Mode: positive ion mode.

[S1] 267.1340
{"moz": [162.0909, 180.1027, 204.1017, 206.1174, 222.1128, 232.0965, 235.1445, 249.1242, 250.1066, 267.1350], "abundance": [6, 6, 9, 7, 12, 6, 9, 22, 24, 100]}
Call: Composition C13H19N2O4+; not identified further. Estimated probability 0.99. tR 2.7 min.
Peak formulas, by exact mass: 267.1350: C13H19N2O4+ precursor | 249.1242: C13H17N2O3+ | 222.1128: C12H16NO3+ | 206.1174: C12H16NO2+ | 204.1017: C12H14NO2+ | 180.1027: C10H14NO2+ | 162.0909: C10H12NO+

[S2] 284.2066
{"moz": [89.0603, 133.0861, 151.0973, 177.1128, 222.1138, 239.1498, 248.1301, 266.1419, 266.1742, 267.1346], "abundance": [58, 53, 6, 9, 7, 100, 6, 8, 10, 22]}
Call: Ion C12H30NO6+, likely [M+NH4]+ of C12H26O6; structure open. Estimated probability 0.89. tR 2.3 min.
Ranked candidates for C12H26O6 [M+NH4]+: 3,6,9,12,15-Pentaoxaheptadecan-1-ol, CCOCCOCCOCCOCCOCCO, p=0.41 | not listed, p=0.59
Peak formulas, by exact mass: 239.1498: C10H23O6+ | 151.0973: C6H15O4+ | 133.0861: C6H13O3+ | 89.0603: C4H9O2+

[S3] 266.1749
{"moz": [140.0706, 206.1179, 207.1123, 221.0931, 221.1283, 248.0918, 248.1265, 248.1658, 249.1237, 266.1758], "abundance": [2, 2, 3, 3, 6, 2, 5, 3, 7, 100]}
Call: Tentative composition C15H24NO3+. tR 2.4 min.

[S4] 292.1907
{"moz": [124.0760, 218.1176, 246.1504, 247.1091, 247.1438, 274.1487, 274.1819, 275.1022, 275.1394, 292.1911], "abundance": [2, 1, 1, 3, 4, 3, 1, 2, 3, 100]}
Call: Tentative composition C17H26NO3+. tR 2.5 min.

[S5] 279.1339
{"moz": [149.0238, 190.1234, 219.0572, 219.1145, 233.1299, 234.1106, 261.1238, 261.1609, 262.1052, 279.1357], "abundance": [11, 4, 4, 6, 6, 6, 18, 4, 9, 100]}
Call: Tentative composition C14H19N2O4+. Estimated probability 0.90. tR 2.4 min.
Peak formulas, by exact mass: 279.1357: C14H19N2O4+ precursor | 261.1238: C14H17N2O3+ | 233.1299: C13H17N2O2+ | 190.1234: C12H16NO+ | 149.0238: C8H5O3+

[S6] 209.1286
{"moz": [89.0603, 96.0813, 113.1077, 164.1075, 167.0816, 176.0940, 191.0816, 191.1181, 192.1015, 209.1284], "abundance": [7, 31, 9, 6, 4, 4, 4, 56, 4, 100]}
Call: Tentative composition C11H17N2O2+. The call may need more than this one scan. Estimated probability 0.78. tR 2.3 min.
Peak formulas, by exact mass: 209.1284: C11H17N2O2+ precursor | 192.1015: C11H14NO2+ | 191.1181: C11H15N2O+ | 167.0816: C8H11N2O2+ | 164.1075: C10H14NO+ | 113.1077: C6H13N2+ | 96.0813: C6H10N+

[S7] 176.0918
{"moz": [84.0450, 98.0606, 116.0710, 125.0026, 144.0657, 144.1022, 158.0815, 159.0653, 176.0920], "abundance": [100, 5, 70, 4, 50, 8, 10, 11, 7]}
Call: Tentatively dimethyl 2-aminopentanedioate, COC(=O)CCC(N)C(=O)OC (C7H13NO4, [M+H]+). Estimated probability 0.70. tR 1.0 min.
Ranked candidates for C7H13NO4 [M+H]+: dimethyl 2-aminopentanedioate, COC(=O)CCC(N)C(=O)OC, p=0.70 | not listed, p=0.30
Peak formulas, by exact mass: 176.0920: C7H14NO4+ precursor | 159.0653: C7H11O4+ | 158.0815: C7H12NO3+ | 144.0657: C6H10NO3+ | 116.0710: C5H10NO2+ | 98.0606: C5H8NO+ | 84.0450: C4H6NO+

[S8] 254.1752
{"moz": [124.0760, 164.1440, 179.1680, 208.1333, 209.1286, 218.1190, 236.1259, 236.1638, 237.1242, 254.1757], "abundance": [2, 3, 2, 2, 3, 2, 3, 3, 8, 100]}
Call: Tentative composition C14H24NO3+. tR 2.6 min.

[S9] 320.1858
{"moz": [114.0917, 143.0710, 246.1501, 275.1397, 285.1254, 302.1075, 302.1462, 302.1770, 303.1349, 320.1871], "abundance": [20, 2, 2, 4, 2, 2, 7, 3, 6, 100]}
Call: Ion C18H26NO4+, likely [M+H]+ of C18H25NO4; structure open. Estimated probability 0.85. tR 2.6 min.
Peak formulas, by exact mass: 320.1871: C18H26NO4+ precursor | 302.1770: C18H24NO3+ | 246.1501: C15H20NO2+ | 143.0710: C7H11O3+ | 114.0917: C6H12NO+

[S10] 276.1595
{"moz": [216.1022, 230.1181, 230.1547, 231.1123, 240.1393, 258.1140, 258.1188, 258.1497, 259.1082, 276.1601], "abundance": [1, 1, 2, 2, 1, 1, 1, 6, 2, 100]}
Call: Ion C16H22NO3+, likely [M+H]+ of C16H21NO3; structure open. Estimated probability 0.74. tR 2.9 min.
Ranked candidates for C16H21NO3 [M+H]+: Annotine, CC12CC34C5CCCN3CC=CC4(O)C1CC5OC2=O, p=0.06 | O=C1CC2=C(CCCN3CCC4=CCC(O)CC423)CO1, p=0.06 | Annotinine, CC1CC23C4CCCN2CC2OC2C13C1CC4OC1=O, p=0.05 | CCCC12C3CCCN1C=CC(=O)C2C1CC3OC1=O, p=0.03 | not listed, p=0.80
Peak formulas, by exact mass: 276.1601: C16H22NO3+ precursor | 258.1497: C16H20NO2+ | 240.1393: C16H18NO+ | 230.1547: C15H20NO+ | 230.1181: C14H16NO2+ | 216.1022: C13H14NO2+

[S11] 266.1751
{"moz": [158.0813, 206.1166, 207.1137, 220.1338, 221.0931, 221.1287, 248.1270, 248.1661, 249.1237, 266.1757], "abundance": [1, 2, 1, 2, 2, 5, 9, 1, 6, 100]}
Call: Tentative composition C15H24NO3+. tR 2.8 min.

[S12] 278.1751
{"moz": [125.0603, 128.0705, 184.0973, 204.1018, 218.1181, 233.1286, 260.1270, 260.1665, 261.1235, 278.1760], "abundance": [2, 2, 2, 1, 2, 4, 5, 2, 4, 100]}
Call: Tentative composition C16H24NO3+. Estimated probability 0.89. tR 2.3 min.
Peak formulas, by exact mass: 278.1760: C16H24NO3+ precursor | 218.1181: C13H16NO2+ | 204.1018: C12H14NO2+ | 184.0973: C9H14NO3+ | 128.0705: C6H10NO2+ | 125.0603: C7H9O2+

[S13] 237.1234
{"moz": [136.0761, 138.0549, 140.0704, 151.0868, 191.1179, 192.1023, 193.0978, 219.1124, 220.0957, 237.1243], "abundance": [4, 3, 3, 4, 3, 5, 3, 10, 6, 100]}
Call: Composition C12H17N2O3+; not identified further. Estimated probability 0.99. tR 1.9 min.
Peak formulas, by exact mass: 237.1243: C12H17N2O3+ precursor | 193.0978: C10H13N2O2+ | 192.1023: C11H14NO2+ | 191.1179: C11H15N2O+ | 151.0868: C8H11N2O+ | 140.0704: C7H10NO2+ | 138.0549: C7H8NO2+ | 136.0761: C8H10NO+

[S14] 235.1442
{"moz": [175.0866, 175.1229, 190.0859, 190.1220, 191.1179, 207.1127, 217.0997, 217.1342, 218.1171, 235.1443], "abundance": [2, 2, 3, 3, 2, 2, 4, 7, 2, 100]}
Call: Tentative composition C13H19N2O2+. Estimated probability 0.83. tR 2.6 min.
Peak formulas, by exact mass: 235.1443: C13H19N2O2+ precursor | 217.1342: C13H17N2O+ | 207.1127: C11H15N2O2+ | 191.1179: C11H15N2O+ | 190.0859: C11H12NO2+ | 175.1229: C11H15N2+ | 175.0866: C10H11N2O+

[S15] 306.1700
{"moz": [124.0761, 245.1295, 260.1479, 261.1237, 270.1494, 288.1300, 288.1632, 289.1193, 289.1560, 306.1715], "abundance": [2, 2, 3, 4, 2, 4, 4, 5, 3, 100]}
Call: Tentative composition C17H24NO4+. tR 2.4 min.

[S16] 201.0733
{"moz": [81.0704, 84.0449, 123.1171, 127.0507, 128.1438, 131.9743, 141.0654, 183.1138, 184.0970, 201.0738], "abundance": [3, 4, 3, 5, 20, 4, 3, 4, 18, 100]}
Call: Tentative composition C7H14NaO5+. This scan alone may not settle the call. tR 1.0 min.

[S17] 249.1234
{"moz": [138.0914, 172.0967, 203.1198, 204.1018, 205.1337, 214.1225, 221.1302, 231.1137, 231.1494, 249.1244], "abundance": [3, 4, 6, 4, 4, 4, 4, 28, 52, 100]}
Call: Tentative composition C13H17N2O3+. tR 2.4 min.

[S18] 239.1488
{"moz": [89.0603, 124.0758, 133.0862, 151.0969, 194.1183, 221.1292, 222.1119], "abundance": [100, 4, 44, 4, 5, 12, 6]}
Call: Formula candidates: C10H23O6+ (score 0.76, explains 52%). The first would be C10H22O6 as [M+H]+. Under C10H23O6+: main product ions: 151.0969 C6H15O4+, 133.0862 C6H13O3+, 89.0603 C4H9O2+. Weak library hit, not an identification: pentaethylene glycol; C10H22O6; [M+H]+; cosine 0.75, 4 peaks. tR 2.1 min.

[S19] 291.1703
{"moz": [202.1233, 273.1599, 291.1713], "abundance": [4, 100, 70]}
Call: Tentatively Procaterol, CCC(NC(C)C)C(O)c1ccc(O)c2nc(O)ccc12 or a related isomer (C16H22N2O3, [M+H]+). Estimated probability 0.63. tR 2.0 min.
Ranked candidates for C16H22N2O3 [M+H]+: Procaterol, CCC(NC(C)C)C(O)c1ccc(O)c2nc(O)ccc12, p=0.39 | CC1CC23NC4CCN2C(=O)CCC32C(CC(=O)C42)C1O (in silico), p=0.03 | not listed, p=0.58
Peak formulas, by exact mass: 291.1713: C16H23N2O3+ precursor | 273.1599: C16H21N2O2+ | 202.1233: C13H16NO+

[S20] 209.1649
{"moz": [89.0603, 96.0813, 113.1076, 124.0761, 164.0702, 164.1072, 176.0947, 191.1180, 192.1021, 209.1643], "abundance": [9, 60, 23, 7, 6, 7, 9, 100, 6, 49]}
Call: Tentative composition C12H21N2O+. tR 2.3 min.

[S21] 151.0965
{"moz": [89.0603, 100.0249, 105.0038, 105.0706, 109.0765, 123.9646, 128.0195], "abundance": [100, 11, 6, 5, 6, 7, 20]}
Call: Low-mass fragments fit 89.0603 C4H9O2+. Commonly read as 89.0603 (polyethylene glycol unit), though other structures fit. Formula candidates: C6H15O4+ (score 0.66, explains 30%). The first would be C6H14O4 as [M+H]+. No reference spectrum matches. tR 1.0 min.

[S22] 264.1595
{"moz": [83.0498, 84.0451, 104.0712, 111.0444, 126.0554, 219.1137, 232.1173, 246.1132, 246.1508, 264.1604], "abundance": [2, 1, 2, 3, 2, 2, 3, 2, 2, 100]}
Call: Tentative composition C15H22NO3+. Estimated probability 0.76. tR 1.3 min.
Peak formulas, by exact mass: 264.1604: C15H22NO3+ precursor | 126.0554: C6H8NO2+ | 111.0444: C6H7O2+ | 104.0712: C4H10NO2+ | 84.0451: C4H6NO+ | 83.0498: C5H7O+

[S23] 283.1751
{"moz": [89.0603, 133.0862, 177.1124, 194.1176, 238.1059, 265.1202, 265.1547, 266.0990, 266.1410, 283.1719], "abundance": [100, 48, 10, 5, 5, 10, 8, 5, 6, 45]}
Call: [M+H]+ of C12H26O7, probably Hexaethylene glycol, OCCOCCOCCOCCOCCOCCO. Class: Organooxygen compounds. Estimated probability 0.81. tR 2.8 min.
Ranked candidates for C12H26O7 [M+H]+: Hexaethylene glycol, OCCOCCOCCOCCOCCOCCO, p=0.81 | not listed, p=0.19
Peak formulas, by exact mass: 177.1124: C8H17O4+ (*CCOCCOCCOCCO) | 133.0862: C6H13O3+ (*CCOCCOCCO) | 89.0603: C4H9O2+ (*CCOCCO)

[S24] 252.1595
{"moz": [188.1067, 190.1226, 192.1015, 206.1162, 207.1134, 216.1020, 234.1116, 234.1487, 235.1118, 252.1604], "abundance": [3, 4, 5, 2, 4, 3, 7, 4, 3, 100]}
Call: Tentative composition C14H22NO3+. Estimated probability 0.88. tR 2.7 min.
Peak formulas, by exact mass: 252.1604: C14H22NO3+ precursor | 234.1487: C14H20NO2+ | 192.1015: C11H14NO2+ | 190.1226: C12H16NO+ | 188.1067: C12H14NO+

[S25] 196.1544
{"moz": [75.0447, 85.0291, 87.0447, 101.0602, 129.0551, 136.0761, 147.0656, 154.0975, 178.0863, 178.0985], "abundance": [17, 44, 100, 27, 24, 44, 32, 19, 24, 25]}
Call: Ion C8H22NO4+, likely [M+NH4]+ of C8H18O4; structure open. tR 1.0 min.

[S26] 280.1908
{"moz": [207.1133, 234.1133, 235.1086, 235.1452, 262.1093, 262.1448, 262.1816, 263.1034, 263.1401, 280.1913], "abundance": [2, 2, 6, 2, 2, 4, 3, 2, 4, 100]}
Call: Tentative composition C16H26NO3+. tR 2.5 min.

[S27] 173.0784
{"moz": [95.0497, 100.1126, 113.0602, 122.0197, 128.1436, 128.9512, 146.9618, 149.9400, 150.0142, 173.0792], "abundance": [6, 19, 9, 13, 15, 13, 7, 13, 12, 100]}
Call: Tentative composition C6H14NaO4+. tR 1.0 min.

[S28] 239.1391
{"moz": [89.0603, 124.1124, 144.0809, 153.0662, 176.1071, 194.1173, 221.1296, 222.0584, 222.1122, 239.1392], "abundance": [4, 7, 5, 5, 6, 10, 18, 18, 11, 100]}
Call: Composition C12H19N2O3+; not identified further. Estimated probability 0.99. tR 2.8 min.
Peak formulas, by exact mass: 239.1392: C12H19N2O3+ precursor | 222.1122: C12H16NO3+ | 221.1296: C12H17N2O2+ | 194.1173: C11H16NO2+ | 176.1071: C11H14NO+ | 153.0662: C7H9N2O2+ | 144.0809: C10H10N+ | 124.1124: C8H14N+

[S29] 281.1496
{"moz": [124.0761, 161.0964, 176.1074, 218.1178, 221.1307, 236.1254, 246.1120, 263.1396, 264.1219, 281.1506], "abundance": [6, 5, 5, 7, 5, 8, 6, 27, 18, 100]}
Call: Tentative composition C14H21N2O4+. Estimated probability 0.89. tR 2.9 min.
Peak formulas, by exact mass: 281.1506: C14H21N2O4+ precursor | 263.1396: C14H19N2O3+ | 218.1178: C13H16NO2+ | 176.1074: C11H14NO+ | 161.0964: C11H13O+ | 124.0761: C7H10NO+

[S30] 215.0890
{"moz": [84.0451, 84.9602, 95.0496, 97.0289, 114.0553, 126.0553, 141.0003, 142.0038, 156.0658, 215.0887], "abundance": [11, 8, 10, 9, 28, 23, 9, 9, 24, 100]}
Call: Tentative composition C8H16NaO5+. This scan alone may not settle the call. tR 1.0 min.

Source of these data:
Source given for the study: environmental samples
Mass spectrometer: Q Exactive
Study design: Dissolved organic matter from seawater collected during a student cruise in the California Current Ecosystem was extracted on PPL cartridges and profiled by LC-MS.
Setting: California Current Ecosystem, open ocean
Material: seawater dissolved organic matter
Extract: solid-phase extraction, PPL cartridge
Dataset: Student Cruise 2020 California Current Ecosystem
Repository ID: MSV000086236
